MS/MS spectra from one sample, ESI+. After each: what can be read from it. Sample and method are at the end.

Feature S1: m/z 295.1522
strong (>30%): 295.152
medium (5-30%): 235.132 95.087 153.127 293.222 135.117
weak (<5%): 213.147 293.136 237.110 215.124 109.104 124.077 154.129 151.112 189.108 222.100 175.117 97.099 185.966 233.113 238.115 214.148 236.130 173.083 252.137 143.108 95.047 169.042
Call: Best ion formula, uncertain: C14H24NaO5+. Confidence 0.81. Retention time: 3.1 min.
Annotated peaks: 295.152 = C14H24NaO5+ (precursor) | 237.110 = C11H18NaO4+ loss of C3H6O | 235.132 = C12H20NaO3+ loss of C2H4O2 | 213.147 = C10H22NaO3+ loss of C4H2O2 | 151.112 = C10H15O+ | 143.108 = C8H15O2+ | 135.117 = C10H15+ | 95.047 = C4H8NaO+
Chance of each structure for C14H24O5 [M+Na]+: CC(=O)OC1CC(C(C)(C)O)C(OC(C)=O)CC1C 0.06 | CC(=O)OCC(C)(OC(C)=O)C1CCC(CO)CC1 (in silico) 0.04 | none of these 0.90

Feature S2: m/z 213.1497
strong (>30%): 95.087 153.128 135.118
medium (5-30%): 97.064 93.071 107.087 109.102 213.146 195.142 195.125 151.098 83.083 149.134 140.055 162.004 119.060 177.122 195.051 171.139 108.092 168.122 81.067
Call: Composition C12H21O3+; not identified further. This scan alone may not settle the call. Retention time: 3.2 min.

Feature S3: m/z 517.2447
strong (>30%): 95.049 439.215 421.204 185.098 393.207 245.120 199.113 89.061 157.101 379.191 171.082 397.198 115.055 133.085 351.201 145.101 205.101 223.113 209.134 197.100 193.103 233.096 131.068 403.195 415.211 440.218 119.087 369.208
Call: Likely formula C28H36O9 ([M+H]+, ion C28H37O9+). Confidence 0.82. Retention time: 3.2 min.
Annotated peaks: 439.215 = C26H31O6+ loss of C2H6O3 | 421.204 = C26H29O5+ loss of C2H8O4 | 415.211 = C24H31O6+ | 403.195 = C19H31O9+ | 393.207 = C25H29O4+ | 379.191 = C24H27O4+ | 369.208 = C23H29O4+ | 351.201 = C16H31O8+ | 233.096 = C17H13O+ | 223.113 = C16H15O+ | 209.134 = C16H17+ | 205.101 = C16H13+ | 199.113 = C14H15O+ | 193.103 = C15H13+ | 171.082 = C12H11O+ | 157.101 = C12H13+ | 115.055 = C9H7+ | 95.049 = C6H7O+ | 89.061 = C4H9O2+
Chance of each structure for C28H36O9 [M+H]+: CC(=O)OC1CC(O)C23COC(O)C1(C)C2CC(O)C1(C)C2C(=O)CC(c4ccoc4)C2(C)CC(=O)C13 0.18 | CC(=O)OC1C(=O)C2C34COC(O)C(C)(CCC3O)C4CC(O)C2(C)C23OC2CC(c2ccoc2)C13C 0.03 | none of these 0.79

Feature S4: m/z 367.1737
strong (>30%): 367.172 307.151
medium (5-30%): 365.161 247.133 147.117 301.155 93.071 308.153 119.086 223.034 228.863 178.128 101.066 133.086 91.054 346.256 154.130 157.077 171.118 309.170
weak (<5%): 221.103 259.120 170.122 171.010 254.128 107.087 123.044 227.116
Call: Best ion formula, uncertain: C17H28NaO7+. Confidence 0.77. Retention time: 3.2 min.
Annotated peaks: 367.172 = C17H28NaO7+ (precursor) | 307.151 = C15H24NaO5+ loss of C2H4O2 | 259.120 = C12H19O6+ | 247.133 = C15H19O3+ | 221.103 = C9H17O6+ | 171.118 = C13H15+ | 147.117 = C11H15+ | 133.086 = C6H13O3+ | 123.044 = C7H7O2+ | 119.086 = C9H11+ | 93.071 = C7H9+ | 91.054 = C7H7+

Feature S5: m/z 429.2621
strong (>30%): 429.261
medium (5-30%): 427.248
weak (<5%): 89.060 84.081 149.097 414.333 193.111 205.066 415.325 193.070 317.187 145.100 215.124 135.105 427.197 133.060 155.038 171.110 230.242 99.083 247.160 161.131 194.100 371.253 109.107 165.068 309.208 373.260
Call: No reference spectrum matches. No formula scored well. Small ions: 149.097 C10H13O+, 89.060 C4H9O2+, 84.081 C5H10N+. Often a marker: 89.060 (polyethylene glycol unit), 84.081 (lysine or pipecolate immonium); isomers are possible. Retention time: 3.2 min.

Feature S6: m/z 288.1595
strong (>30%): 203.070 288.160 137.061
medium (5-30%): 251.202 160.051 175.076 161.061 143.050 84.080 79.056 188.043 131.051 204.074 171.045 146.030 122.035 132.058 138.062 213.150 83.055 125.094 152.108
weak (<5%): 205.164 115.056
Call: Composition C17H22NO3+; not identified further. This scan alone may not settle the call. Confidence 0.92. Retention time: 3.3 min.
Annotated peaks: 288.160 = C17H22NO3+ (precursor) | 203.070 = C12H11O3+ loss of C5H11N | 175.076 = C11H11O2+ | 171.045 = C11H7O2+ | 161.061 = C10H9O2+ | 152.108 = C9H14NO+ | 143.050 = C10H7O+ | 137.061 = C8H9O2+

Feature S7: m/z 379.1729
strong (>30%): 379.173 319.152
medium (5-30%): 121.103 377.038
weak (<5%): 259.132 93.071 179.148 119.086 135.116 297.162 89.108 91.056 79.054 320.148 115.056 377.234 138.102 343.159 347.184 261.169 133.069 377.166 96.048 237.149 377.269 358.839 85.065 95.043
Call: Best ion formula, uncertain: C18H28NaO7+. Confidence 0.78. Retention time: 3.3 min.
Annotated peaks: 379.173 = C18H28NaO7+ (precursor) | 319.152 = C16H24NaO5+ loss of C2H4O2 | 261.169 = C13H25O5+ | 237.149 = C14H21O3+ | 135.116 = C10H15+ | 119.086 = C9H11+ | 85.065 = C5H9O+ | 79.054 = C6H7+

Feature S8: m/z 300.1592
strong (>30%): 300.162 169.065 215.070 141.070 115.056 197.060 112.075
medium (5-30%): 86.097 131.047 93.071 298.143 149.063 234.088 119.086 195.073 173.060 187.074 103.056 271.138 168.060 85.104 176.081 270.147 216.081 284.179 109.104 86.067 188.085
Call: Likely formula C18H21NO3 ([M+H]+, ion C18H22NO3+). Confidence 0.71. Retention time: 3.3 min.
Annotated peaks: 300.162 = C18H22NO3+ (precursor) | 216.081 = C16H10N+ loss of C2H12O3 | 215.070 = C13H11O3+ loss of C5H11N | 197.060 = C13H9O2+ | 173.060 = C11H9O2+ | 169.065 = C12H9O+ | 141.070 = C11H9+ | 119.086 = C9H11+ | 112.075 = C6H10NO+ | 93.071 = C7H9+ | 86.097 = C5H12N+

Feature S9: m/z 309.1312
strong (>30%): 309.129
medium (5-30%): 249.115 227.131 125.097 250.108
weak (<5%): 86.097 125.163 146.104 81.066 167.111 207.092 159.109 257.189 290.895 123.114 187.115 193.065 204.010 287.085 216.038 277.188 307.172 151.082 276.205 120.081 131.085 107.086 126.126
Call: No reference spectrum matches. No formula scored well. Small ions: 125.097 C8H13O+, 120.081 C8H10N+, 107.086 C8H11+, 86.097 C5H12N+. Often a marker: 86.097 (leucine or isoleucine immonium); isomers are possible. Retention time: 3.3 min.

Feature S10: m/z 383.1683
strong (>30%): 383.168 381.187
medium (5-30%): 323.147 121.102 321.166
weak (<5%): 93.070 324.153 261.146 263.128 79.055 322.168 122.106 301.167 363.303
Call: Likely formula C17H28O8 ([M+Na]+, ion C17H28NaO8+). Retention time: 3.3 min.

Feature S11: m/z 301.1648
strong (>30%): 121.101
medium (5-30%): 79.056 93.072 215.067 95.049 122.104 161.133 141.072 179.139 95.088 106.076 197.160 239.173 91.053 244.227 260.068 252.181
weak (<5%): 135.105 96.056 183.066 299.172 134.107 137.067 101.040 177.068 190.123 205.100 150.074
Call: Best ion formula, uncertain: C15H25O6+. Confidence 0.80. Retention time: 3.3 min.
Annotated peaks: 183.066 = C9H11O4+ | 161.133 = C12H17+ | 121.101 = C9H13+ | 95.049 = C6H7O+

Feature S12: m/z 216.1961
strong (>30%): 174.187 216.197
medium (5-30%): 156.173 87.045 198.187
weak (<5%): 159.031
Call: Likely formula C12H25NO2 ([M+H]+, ion C12H26NO2+). This scan alone may not settle the call. Confidence 0.89. Retention time: 3.3 min.
Annotated peaks: 216.197 = C12H26NO2+ (precursor) | 198.187 = C12H24NO+ loss of H2O | 174.187 = C10H24NO+ loss of C2H2O | 87.045 = C4H7O2+
Chance of each structure for C12H25NO2 [M+H]+: CC(=O)NCCCCCCCCCCO (in silico) 0.13 | CCCCCCCCN(CCO)C(C)=O (in silico) 0.05 | none of these 0.82

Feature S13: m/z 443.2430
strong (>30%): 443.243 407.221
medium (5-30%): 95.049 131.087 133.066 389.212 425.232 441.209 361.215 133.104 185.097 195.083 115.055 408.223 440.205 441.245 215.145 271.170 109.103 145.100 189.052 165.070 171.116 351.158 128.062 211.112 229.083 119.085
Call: Composition C26H35O6+; not identified further. Retention time: 3.3 min.

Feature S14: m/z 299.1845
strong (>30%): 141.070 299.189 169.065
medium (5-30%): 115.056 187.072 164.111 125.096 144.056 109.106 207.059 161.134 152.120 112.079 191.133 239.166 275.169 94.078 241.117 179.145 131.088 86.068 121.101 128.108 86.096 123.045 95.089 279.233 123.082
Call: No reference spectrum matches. No formula scored well. Small ions: 161.134 C12H17+, 141.070 C11H9+, 128.108 C7H14NO+, 123.045 C7H7O2+, 115.056 C9H7+, 86.096 C5H12N+. Retention time: 3.4 min.

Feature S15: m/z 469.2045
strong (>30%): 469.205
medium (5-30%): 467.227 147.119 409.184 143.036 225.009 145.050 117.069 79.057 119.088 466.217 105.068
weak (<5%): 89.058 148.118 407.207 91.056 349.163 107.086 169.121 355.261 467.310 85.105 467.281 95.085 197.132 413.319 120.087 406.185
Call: Best ion formula, uncertain: C21H34NaO10+. Retention time: 3.5 min.

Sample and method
Organism: Homo sapiens
Mass spectrometer: maXis
Preparation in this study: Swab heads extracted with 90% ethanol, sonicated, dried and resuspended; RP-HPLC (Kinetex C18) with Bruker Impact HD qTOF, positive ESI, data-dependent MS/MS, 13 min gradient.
Method: RP C18 LC-MS/MS positive, maXis qTOF
Material: feces (swab extract)
Extract: 90% ethanol
Title: AMG 500 antibiotics 09222016
